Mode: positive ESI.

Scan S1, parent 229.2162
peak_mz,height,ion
85.102,2,C6H13+
89.059,2,
90.063,2,
94.079,1,
103.075,5,C5H11O2+
111.080,2,C7H11O+
131.105,1,
173.153,2,C10H21O2+ (C4H8 lost)
211.205,4,C14H27O+ (H2O lost)
229.218,100,C14H29O2+ (precursor)
Assignment: Probably FA 14:0, C14H28O2, as [M+H]+. Eluted at 419 s.

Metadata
Species: Homo sapiens
MS platform: maXis
Preparation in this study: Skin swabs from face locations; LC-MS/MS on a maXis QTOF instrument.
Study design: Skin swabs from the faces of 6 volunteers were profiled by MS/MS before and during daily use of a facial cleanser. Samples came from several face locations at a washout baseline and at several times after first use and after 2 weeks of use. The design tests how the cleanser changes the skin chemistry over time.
Treatment: Colgate facial cleanser
Material: facial skin swab
Time: day 14, 24 hours after use
Project: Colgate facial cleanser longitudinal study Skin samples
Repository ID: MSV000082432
